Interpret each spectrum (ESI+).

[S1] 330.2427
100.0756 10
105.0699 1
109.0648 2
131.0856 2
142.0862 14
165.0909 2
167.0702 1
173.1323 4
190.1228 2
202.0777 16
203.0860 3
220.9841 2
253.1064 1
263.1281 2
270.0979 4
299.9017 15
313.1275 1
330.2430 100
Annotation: By mass alone: 173.1323 C13H17+, 165.0909 C10H13O2+, 142.0862 C7H12NO2+, 131.0856 C10H11+, 109.0648 C7H9O+, 105.0699 C8H9+, 100.0756 C5H10NO+. Formula: undetermined. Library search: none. Observed at 5.7 min.

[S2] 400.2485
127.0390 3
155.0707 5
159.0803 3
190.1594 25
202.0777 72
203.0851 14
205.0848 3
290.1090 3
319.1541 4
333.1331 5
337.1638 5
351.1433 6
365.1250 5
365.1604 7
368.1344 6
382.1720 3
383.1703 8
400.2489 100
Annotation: Ranked ion formulas (unconfirmed): C24H34NO4+ (score 0.61, explains 47%). The first would be C24H33NO4 as [M+H]+. Assuming C24H34NO4+: assigned ions: 190.1594 C13H20N+, 159.0803 C11H11O+, 155.0707 C8H11O3+, 127.0390 C6H7O3+. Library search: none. Observed at 5.8 min.

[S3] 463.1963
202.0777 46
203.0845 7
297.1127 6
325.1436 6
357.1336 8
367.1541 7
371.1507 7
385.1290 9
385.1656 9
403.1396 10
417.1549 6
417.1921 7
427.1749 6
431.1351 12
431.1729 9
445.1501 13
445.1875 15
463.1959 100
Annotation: C24H31O9+; most likely C24H30O9 as [M+H]+. No structure assigned. Observed at 5.8 min.
Peak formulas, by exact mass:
  297.1127: C18H17O4+
  325.1436: C20H21O4+
  357.1336: C20H21O6+
  367.1541: C22H23O5+
  385.1290: C21H21O7+
  385.1656: C22H25O6+
  403.1396: C21H23O8+
  417.1549: C22H25O8+
  427.1749: C24H27O7+
  463.1959: precursor

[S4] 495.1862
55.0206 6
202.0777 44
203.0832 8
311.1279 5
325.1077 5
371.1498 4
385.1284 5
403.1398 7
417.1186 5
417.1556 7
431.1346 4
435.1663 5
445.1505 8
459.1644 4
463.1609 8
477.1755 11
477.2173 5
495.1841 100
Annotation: Ion formula probably C24H31O11+. Observed at 5.8 min.
Peak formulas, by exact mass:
  311.1279: C19H19O4+
  371.1498: C21H23O6+
  385.1284: C21H21O7+
  403.1398: C21H23O8+
  417.1186: C21H21O9+
  431.1346: C22H23O9+
  445.1505: C23H25O9+
  459.1644: C24H27O9+
  463.1609: C23H27O10+
  477.1755: C24H29O10+
  495.1841: precursor

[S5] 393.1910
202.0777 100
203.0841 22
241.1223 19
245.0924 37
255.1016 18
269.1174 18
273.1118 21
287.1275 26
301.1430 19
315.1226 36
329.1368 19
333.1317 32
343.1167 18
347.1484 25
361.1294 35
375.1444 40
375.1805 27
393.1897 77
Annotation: Ion formula probably C21H29O7+. This spectrum alone may not be enough to confirm it. Observed at 5.8 min.
Peak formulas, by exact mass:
  241.1223: C16H17O2+
  273.1118: C16H17O4+
  287.1275: C17H19O4+
  301.1430: C18H21O4+
  315.1226: C18H19O5+
  347.1484: C19H23O6+
  375.1805: C21H27O6+
  393.1897: precursor

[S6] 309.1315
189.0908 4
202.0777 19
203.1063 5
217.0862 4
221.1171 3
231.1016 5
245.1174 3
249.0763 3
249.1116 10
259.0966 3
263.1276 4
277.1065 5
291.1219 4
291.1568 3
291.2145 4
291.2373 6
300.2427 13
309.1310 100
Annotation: Ion formula probably C14H22NaO6+. This ion alone may not settle the call. Observed at 6.0 min.

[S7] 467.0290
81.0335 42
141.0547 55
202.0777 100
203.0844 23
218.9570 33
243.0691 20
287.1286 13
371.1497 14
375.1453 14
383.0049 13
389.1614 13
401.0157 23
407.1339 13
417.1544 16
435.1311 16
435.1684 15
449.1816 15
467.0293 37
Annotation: By mass alone: 141.0547 C7H9O3+, 81.0335 C5H5O+. Formula: undetermined. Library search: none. Observed at 6.0 min.

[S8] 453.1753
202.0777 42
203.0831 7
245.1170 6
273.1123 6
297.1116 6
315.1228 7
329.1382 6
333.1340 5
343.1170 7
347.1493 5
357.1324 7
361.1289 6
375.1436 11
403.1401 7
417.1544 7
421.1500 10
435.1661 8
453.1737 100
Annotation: C22H29O10+; most likely C22H28O10 as [M+H]+. No structure assigned. Observed at 6.1 min.
Peak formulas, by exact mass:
  245.1170: C15H17O3+
  273.1123: C16H17O4+
  315.1228: C18H19O5+
  329.1382: C19H21O5+
  333.1340: C18H21O6+
  343.1170: C19H19O6+
  347.1493: C19H23O6+
  357.1324: C20H21O6+
  361.1289: C19H21O7+
  375.1436: C20H23O7+
  417.1544: C22H25O8+
  421.1500: C21H25O9+
  435.1661: C22H27O9+
  453.1737: precursor

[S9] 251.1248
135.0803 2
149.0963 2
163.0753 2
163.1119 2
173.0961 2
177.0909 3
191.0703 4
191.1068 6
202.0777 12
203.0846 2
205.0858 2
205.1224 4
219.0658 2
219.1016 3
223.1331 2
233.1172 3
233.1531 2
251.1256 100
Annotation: Formula: undetermined. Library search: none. Observed at 6.2 min.

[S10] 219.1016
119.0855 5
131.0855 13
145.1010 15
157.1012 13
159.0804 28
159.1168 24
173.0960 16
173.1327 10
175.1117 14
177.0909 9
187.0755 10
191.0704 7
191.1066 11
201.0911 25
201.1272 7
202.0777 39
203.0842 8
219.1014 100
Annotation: Ion formula C13H15O3+; adduct and structure open. Observed at 6.2 min.
Peak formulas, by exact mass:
  119.0855: C9H11+
  131.0855: C10H11+
  145.1010: C11H13+
  157.1012: C12H13+
  159.0804: C11H11O+
  173.0960: C12H13O+
  175.1117: C12H15O+
  177.0909: C11H13O2+
  187.0755: C12H11O2+
  191.0704: C11H11O3+
  191.1066: C12H15O2+
  201.0911: C13H13O2+
  219.1014: precursor

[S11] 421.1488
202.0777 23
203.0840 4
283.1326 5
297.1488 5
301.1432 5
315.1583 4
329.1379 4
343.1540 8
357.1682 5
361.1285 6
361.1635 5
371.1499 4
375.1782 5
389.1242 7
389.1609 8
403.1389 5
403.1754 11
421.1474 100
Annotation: Neutral losses: H2O to 403.1389, C2H4O2 to 361.1285. Formula: undetermined. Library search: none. Observed at 6.3 min.

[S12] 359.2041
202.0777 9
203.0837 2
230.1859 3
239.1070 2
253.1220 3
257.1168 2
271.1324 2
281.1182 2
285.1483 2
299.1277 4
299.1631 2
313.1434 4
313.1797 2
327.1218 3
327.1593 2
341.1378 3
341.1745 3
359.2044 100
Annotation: Formula: undetermined. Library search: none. Observed at 6.3 min.

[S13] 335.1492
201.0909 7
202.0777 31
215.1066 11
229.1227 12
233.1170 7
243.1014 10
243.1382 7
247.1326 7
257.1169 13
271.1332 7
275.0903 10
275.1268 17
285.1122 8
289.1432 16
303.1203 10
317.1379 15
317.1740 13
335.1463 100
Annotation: Neutral losses: H2O to 317.1379, CH2O2 to 289.1432, C2H4O2 to 275.1268, CH2O2 + H2O to 271.1332. Formula: undetermined. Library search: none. Observed at 6.3 min.

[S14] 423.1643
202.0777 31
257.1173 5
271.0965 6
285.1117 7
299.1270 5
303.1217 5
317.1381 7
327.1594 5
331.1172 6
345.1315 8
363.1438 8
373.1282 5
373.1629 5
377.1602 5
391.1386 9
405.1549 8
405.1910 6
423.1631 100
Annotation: C21H27O9+; most likely C21H26O9 as [M+H]+. No structure assigned. Observed at 6.6 min.
Peak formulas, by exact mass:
  257.1173: C16H17O3+
  271.0965: C16H15O4+
  285.1117: C17H17O4+
  299.1270: C18H19O4+
  303.1217: C17H19O5+
  317.1381: C18H21O5+
  327.1594: C20H23O4+
  331.1172: C18H19O6+
  363.1438: C19H23O7+
  373.1282: C20H21O7+
  377.1602: C20H25O7+
  391.1386: C20H23O8+
  405.1549: C21H25O8+
  423.1631: precursor

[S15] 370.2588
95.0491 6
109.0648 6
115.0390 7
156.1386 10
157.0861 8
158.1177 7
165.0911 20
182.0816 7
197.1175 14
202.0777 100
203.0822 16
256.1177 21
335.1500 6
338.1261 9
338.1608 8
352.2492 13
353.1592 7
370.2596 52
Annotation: Ion formula C20H36NO5+; adduct and structure open. Observed at 6.6 min.

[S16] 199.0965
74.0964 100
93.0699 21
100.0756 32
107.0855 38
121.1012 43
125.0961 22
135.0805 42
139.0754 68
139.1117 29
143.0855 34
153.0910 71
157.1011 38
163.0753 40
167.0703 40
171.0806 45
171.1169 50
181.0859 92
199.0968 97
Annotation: Ion formula C10H15O4+; adduct and structure open. Observed at 6.7 min.
Peak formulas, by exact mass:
  93.0699: C7H9+
  107.0855: C8H11+
  121.1012: C9H13+
  125.0961: C8H13O+
  135.0805: C9H11O+
  139.0754: C8H11O2+
  153.0910: C9H13O2+
  163.0753: C10H11O2+
  167.0703: C9H11O3+
  181.0859: C10H13O3+
  199.0968: precursor

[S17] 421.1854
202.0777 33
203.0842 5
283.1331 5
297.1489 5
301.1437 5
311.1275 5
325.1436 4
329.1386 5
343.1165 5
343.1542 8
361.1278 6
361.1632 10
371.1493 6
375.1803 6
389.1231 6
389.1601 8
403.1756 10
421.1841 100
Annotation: C22H29O8+; most likely C22H28O8 as [M+H]+. No structure assigned. Observed at 6.7 min.
Peak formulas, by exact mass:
  283.1331: C18H19O3+
  297.1489: C19H21O3+
  301.1437: C18H21O4+
  311.1275: C19H19O4+
  325.1436: C20H21O4+
  329.1386: C19H21O5+
  343.1542: C20H23O5+
  361.1278: C19H21O7+
  371.1493: C21H23O6+
  375.1803: C21H27O6+
  389.1601: C21H25O7+
  403.1756: C22H27O7+
  421.1841: precursor

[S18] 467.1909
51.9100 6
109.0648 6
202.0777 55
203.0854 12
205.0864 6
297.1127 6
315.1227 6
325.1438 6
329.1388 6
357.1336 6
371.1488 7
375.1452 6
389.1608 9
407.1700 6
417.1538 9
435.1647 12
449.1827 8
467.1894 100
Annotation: Ion formula probably C23H31O10+. Observed at 6.7 min.
Peak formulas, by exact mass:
  109.0648: C7H9O+
  205.0864: C12H13O3+
  315.1227: C18H19O5+
  325.1438: C20H21O4+
  329.1388: C19H21O5+
  357.1336: C20H21O6+
  371.1488: C21H23O6+
  407.1700: C21H27O8+
  417.1538: C22H25O8+
  435.1647: C22H27O9+
  467.1894: precursor

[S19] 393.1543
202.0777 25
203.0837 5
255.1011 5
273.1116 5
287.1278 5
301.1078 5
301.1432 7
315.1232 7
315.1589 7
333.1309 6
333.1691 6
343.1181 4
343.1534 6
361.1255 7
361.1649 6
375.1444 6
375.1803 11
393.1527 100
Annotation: C20H25O8+; most likely C20H24O8 as [M+H]+. No structure assigned. Observed at 6.9 min.
Peak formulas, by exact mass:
  255.1011: C16H15O3+
  273.1116: C16H17O4+
  287.1278: C17H19O4+
  301.1078: C17H17O5+
  301.1432: C18H21O4+
  315.1232: C18H19O5+
  315.1589: C19H23O4+
  343.1181: C19H19O6+
  375.1444: C20H23O7+
  393.1527: precursor

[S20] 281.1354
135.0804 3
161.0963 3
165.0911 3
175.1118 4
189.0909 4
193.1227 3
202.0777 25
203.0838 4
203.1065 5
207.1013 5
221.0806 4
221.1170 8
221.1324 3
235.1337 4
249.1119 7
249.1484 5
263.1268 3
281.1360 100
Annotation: Formula: undetermined. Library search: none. Observed at 7.0 min.

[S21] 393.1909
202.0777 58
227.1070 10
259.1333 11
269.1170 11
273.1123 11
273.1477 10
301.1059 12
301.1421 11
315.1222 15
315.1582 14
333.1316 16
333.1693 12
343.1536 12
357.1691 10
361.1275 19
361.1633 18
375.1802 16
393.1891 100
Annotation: C21H29O7+; most likely C21H28O7 as [M+H]+. No structure assigned. Observed at 7.0 min.
Peak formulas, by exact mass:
  227.1070: C15H15O2+
  259.1333: C16H19O3+
  273.1123: C16H17O4+
  273.1477: C17H21O3+
  315.1222: C18H19O5+
  315.1582: C19H23O4+
  333.1693: C19H25O5+
  343.1536: C20H23O5+
  357.1691: C21H25O5+
  375.1802: C21H27O6+
  393.1891: precursor

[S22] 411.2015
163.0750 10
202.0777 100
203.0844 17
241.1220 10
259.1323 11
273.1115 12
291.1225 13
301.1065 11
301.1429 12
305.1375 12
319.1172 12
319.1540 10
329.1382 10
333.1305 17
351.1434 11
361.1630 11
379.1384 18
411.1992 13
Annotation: Ion formula probably C21H31O8+. Observed at 7.0 min.
Peak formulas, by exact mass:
  163.0750: C10H11O2+
  259.1323: C16H19O3+
  291.1225: C16H19O5+
  301.1429: C18H21O4+
  305.1375: C17H21O5+
  319.1540: C18H23O5+
  329.1382: C19H21O5+
  351.1434: C18H23O7+
  411.1992: precursor

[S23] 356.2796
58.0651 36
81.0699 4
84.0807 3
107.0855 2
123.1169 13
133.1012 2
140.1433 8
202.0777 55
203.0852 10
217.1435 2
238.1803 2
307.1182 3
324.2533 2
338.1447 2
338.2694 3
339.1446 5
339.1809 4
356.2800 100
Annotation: Ion formula probably C20H38NO4+. Observed at 7.1 min.

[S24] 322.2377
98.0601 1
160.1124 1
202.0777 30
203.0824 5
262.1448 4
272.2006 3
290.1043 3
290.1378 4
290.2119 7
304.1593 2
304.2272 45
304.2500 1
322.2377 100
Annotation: C19H32NO3+; most likely C19H31NO3 as [M+H]+. No structure assigned. Observed at 7.1 min.
Chance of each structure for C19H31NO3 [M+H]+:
  Penicolinate D, COC(=O)c1ccc(CCCCCCCCCCC(C)O)cn1 0.05
  CCCCCCCCC1CCCc2[nH]c(CO)c(OC)c(=O)c21 0.04
  CCCCCCCCC1CCC(O)c2[nH]c(C)c(OC)c(=O)c21 0.03
  none of these 0.88
Peak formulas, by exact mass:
  272.2006: C18H26NO+
  290.2119: C18H28NO2+
  304.2272: C19H30NO2+
  322.2377: precursor

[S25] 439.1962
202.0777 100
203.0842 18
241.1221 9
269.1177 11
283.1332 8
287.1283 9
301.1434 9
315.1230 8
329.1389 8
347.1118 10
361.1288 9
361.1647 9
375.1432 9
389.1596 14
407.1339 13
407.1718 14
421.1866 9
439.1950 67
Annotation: Ion formula probably C22H31O9+. Observed at 7.1 min.
Peak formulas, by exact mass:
  241.1221: C16H17O2+
  287.1283: C17H19O4+
  301.1434: C18H21O4+
  329.1389: C19H21O5+
  361.1288: C19H21O7+
  361.1647: C20H25O6+
  375.1432: C20H23O7+
  389.1596: C21H25O7+
  421.1866: C22H29O8+
  439.1950: precursor

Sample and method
Listed for the study as a whole: Synechococcus, environmental samples
Mass spectrometer: Orbitrap Exploris 480
This injection: method: Pos mode, MS2, Orbitrap Exploris 480, C18; material: DOM extract with medium algal extract (15 ug)
Study: DOM Interlab Ring Trial LCMS - Lab 26
